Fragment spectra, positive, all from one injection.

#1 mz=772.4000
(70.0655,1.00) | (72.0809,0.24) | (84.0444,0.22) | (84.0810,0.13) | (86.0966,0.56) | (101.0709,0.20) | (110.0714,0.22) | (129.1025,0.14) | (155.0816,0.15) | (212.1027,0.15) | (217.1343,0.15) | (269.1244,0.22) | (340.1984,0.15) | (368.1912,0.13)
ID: Fragments with one fitting formula: 155.0816 C7H11N2O2+, 110.0714 C5H8N3+, 101.0709 C4H9N2O+, 86.0966 C5H12N+, 84.0810 C5H10N+, 84.0444 C4H6NO+, 72.0809 C4H10N+, 70.0655 C4H8N+. No formula scored well. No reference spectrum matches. tR 2.7 min.

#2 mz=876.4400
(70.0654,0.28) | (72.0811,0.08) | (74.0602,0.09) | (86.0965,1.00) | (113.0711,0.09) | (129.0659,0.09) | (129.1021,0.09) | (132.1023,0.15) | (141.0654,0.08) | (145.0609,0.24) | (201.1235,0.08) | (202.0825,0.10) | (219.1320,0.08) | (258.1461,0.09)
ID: Fragments with one fitting formula: 145.0609 C5H9N2O3+, 141.0654 C6H9N2O2+, 132.1023 C6H14NO2+, 129.0659 C5H9N2O2+, 113.0711 C5H9N2O+, 86.0965 C5H12N+, 74.0602 C3H8NO+, 72.0811 C4H10N+, 70.0654 C4H8N+. No formula scored well. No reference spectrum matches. tR 2.8 min.

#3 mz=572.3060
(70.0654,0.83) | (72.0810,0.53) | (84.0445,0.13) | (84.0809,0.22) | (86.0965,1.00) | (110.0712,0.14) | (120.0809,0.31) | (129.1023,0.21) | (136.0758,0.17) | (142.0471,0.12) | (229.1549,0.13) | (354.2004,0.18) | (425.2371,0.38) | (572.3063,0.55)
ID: Fragments with one fitting formula: 136.0758 C8H10NO+, 120.0809 C8H10N+, 110.0712 C5H8N3+, 86.0965 C5H12N+, 84.0809 C5H10N+, 84.0445 C4H6NO+, 72.0810 C4H10N+, 70.0654 C4H8N+. No formula scored well. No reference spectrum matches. tR 3.0 min.

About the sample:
Organism: Mus musculus
Acquired on: Q Exactive
This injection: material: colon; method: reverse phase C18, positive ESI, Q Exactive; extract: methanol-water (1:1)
Data set: ABX 3D Mouse Plates 1-16
MassIVE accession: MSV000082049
